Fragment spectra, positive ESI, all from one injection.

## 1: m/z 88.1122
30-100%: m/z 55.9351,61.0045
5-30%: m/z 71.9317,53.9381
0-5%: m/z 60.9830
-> Best ion formula, uncertain: C5H14N+. Some main peaks are unassigned, so the spectrum may be mixed. RT = 0.2 min

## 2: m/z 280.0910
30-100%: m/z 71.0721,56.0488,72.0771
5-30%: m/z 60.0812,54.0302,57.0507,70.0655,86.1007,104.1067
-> Low-mass fragments fit 70.0655 C4H8N+, 60.0812 C3H10N+, 56.0488 C3H6N+. No confident formula. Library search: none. RT = 0.3 min

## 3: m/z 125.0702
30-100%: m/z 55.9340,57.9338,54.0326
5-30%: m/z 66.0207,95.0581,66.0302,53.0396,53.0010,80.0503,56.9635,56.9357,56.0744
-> Best ion formula, uncertain: C6H9N2O+. A better scan would help confirm this. Some main peaks are unassigned, so the spectrum may be mixed. RT = 0.7 min

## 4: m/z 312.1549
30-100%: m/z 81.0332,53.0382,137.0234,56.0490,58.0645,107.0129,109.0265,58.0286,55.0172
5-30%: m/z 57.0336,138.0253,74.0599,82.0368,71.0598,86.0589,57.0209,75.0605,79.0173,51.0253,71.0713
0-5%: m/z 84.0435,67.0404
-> Low-mass fragments fit 86.0589 C4H8NO+, 74.0599 C3H8NO+, 71.0598 C3H7N2+, 58.0645 C3H8N+, 58.0286 C2H4NO+, 57.0336 C3H5O+, 56.0490 C3H6N+, 55.0172 C3H3O+. Candidate ion formulas, none certain: C14H22N3O5+ 0.26. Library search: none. RT = 0.7 min

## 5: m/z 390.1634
30-100%: m/z 201.9756,215.0041,128.0658,116.9968,84.0444 [C4H6NO+]
5-30%: m/z 93.0343 [C6H5O+],121.0782,130.0700,214.0975 [C12H12N3O+],122.0681 [C4H9N3Na+],258.0932 [C9H17NNaO6+],85.0760 [C4H9N2+],137.0217,81.0407 [C2H6N2Na+],227.0629 [C7H12N2NaO5+],184.0849
-> Ion C17H25N3NaO6+, likely [M+Na]+ of C17H25N3O6; structure open. This ion alone may not settle the call. RT = 0.9 min

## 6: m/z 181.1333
30-100%: m/z 80.0504 [C5H6N+],78.0465,67.0396,68.0492 [C4H6N+],69.0411,82.0301 [C4H4NO+]
5-30%: m/z 79.0389
-> Ion C10H17N2O+, likely [M+H]+ of C10H16N2O; structure open. RT = 1.0 min.
Structure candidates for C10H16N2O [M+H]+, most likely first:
3-methylidene-1-(1-methylimidazol-4-yl)pentan-1-ol, C=C(CC)CC(O)c1cn(C)cn1, p=0.07
CON=CC1=CCCN(C2CC2)C1, p=0.05
N#CCC(O)CCN1C=CCCC1 (in silico), p=0.04
4-(pyridin-4-ylmethylamino)butan-1-ol, OCCCCNCc1ccncc1, p=0.04
other, p=0.80

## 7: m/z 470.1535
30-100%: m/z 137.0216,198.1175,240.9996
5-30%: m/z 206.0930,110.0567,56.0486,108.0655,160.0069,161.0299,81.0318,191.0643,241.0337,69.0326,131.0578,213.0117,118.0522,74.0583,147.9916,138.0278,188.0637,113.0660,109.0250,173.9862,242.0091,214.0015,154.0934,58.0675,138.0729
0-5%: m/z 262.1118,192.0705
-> Low-mass fragments fit 74.0583 C3H8NO+, 56.0486 C3H6N+. No confident formula. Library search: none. RT = 1.1 min

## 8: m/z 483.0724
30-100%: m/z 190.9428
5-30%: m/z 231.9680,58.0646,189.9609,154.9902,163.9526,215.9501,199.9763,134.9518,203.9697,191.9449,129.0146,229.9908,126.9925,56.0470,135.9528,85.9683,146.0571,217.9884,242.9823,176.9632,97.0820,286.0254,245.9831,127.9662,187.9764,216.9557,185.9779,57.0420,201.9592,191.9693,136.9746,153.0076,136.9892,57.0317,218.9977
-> Likely inorganic or metal-containing ion. RT = 1.2 min

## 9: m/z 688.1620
30-100%: m/z 137.0229 [C7H5O3+],224.0549 [C10H10NO5+],150.0543 [C8H8NO2+],178.0477 [C9H8NO3+]
5-30%: m/z 60.0448 [C2H6NO+],123.0426 [C7H7O2+],136.0372 [C7H6NO2+],109.0266,157.0607 [C6H9N2O3+],138.0276,81.0330 [C5H5O+],179.0505,124.0460
0-5%: m/z 116.0348 [C4H6NO3+],225.0584,70.0257
-> Tentatively apo-Enterobactin, O=C(NC(COC(=O)C(COC(=O)C(CO)NC(=O)c1cccc(O)c1O)NC(=O)c1cccc(O)c1O)C(=O)O)c1cccc(O)c1O (C30H29N3O16, [M+H]+). RT = 1.4 min.
Structure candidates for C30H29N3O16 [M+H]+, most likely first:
apo-Enterobactin, O=C(NC(COC(=O)C(COC(=O)C(CO)NC(=O)c1cccc(O)c1O)NC(=O)c1cccc(O)c1O)C(=O)O)c1cccc(O)c1O, p=0.53
other, p=0.47

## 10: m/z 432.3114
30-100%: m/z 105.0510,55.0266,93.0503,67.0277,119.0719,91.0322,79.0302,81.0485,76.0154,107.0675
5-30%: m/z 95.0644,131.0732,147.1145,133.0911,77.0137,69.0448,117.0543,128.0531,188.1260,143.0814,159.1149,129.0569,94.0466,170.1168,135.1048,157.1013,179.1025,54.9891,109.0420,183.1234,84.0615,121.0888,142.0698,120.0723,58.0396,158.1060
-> Best ion formula, uncertain: C26H42NO4+. A better scan would help confirm this. Some main peaks are unassigned, so the spectrum may be mixed. RT = 1.9 min

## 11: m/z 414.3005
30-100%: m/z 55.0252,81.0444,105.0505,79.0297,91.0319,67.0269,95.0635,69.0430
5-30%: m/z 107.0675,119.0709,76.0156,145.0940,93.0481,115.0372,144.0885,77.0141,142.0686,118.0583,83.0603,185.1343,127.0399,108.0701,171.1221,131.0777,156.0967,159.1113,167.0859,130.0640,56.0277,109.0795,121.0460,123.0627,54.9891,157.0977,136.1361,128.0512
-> Best ion formula, uncertain: C26H40NO3+. A better scan would help confirm this. Some main peaks are unassigned, so the spectrum may be mixed. RT = 1.9 min

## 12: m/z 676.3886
30-100%: m/z 391.2182,211.0646 [C4H11N4O6+],374.2065,77.0370,174.1232,416.2057,305.1830,373.2039,175.1304,310.1556,478.2457,478.2668,310.1322,432.2446,217.0870 [C13H13O3+]
5-30%: m/z 442.2220,174.1360,241.0380,432.2633,473.3096,227.0975,128.0278,261.0861,228.1002,208.0887,289.1902,304.1831,83.0457 [C3H8NaO+],110.0191,210.0898,293.1422,448.2374,118.0586,372.2546,465.2588,433.2488
-> Ion C32H55N5NaO9+, likely [M+Na]+ of C32H55N5O9; structure open. This ion alone may not settle the call. RT = 2.2 min

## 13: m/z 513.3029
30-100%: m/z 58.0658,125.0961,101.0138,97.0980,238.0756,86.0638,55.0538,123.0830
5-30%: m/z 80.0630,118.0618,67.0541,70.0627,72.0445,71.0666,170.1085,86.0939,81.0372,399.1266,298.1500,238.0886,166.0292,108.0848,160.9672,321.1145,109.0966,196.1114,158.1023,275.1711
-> Low-mass fragments fit 72.0445 C3H6NO+, 58.0658 C3H8N+, 55.0538 C4H7+. No confident formula. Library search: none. RT = 2.2 min

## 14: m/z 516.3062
30-100%: m/z 55.0532 [C4H7+],69.0691 [C5H9+],83.0832,95.0851 [C7H11+],67.0518,81.0678
5-30%: m/z 317.0333,71.0823,57.0692 [C4H9+],115.0339,79.0545 [C6H7+],71.0589,120.9637,433.3725,56.0579,119.0837,132.0787 [C7H11NNa+],159.1169 [C12H15+],196.1094,57.0337 [C3H5O+],471.2491 [C22H41NaO7P+],123.0456,249.1493 [C15H21O3+],232.1158,314.1629,134.0793 [C5H12NO3+],121.0973,84.0832
-> A weak lead: LPE 19:1, C24H48NO7P, [M+Na]+. This ion alone may not settle the call. RT = 2.4 min

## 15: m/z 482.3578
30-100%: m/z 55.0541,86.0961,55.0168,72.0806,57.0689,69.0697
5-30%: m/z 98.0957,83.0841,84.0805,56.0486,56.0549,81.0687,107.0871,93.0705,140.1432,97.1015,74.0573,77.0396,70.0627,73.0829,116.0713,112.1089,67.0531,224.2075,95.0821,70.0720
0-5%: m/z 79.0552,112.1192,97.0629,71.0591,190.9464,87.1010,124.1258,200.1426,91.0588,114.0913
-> Low-mass fragments fit 140.1432 C9H18N+, 116.0713 C5H10NO2+, 98.0957 C6H12N+, 97.1015 C7H13+, 93.0705 C7H9+, 86.0961 C5H12N+, 84.0805 C5H10N+, 83.0841 C6H11+, 72.0806 C4H10N+, 69.0697 C5H9+, 57.0689 C4H9+, 56.0486 C3H6N+, 55.0541 C4H7+, 55.0168 C3H3O+. Candidate ion formulas, none certain: C24H53NO6P+ 0.44; C26H48N3O5+ 0.17; C31H48NO3+ 0.11. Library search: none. RT = 2.4 min

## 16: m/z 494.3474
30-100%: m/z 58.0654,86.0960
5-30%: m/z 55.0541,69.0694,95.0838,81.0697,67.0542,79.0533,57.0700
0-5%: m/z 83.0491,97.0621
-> Candidate ion formulas, none certain: C28H48NO6+ 0.53. The first would be C28H47NO6 as [M+H]+. If C28H48NO6+: fragments: 95.0838 C7H11+, 86.0960 C5H12N+, 83.0491 C5H7O+, 81.0697 C6H9+, 79.0533 C6H7+, 69.0694 C5H9+, 67.0542 C5H7+, 58.0654 C3H8N+, 57.0700 C4H9+, 55.0541 C4H7+. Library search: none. RT = 2.4 min

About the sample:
Sample origin: Antarctic bacteria
MS platform: Agilent QTOF
Preparation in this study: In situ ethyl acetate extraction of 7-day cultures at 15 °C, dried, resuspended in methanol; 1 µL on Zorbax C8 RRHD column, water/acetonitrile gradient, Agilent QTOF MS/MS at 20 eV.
Treatment: lipopolysaccharide (LPS)
Medium: CGA
Data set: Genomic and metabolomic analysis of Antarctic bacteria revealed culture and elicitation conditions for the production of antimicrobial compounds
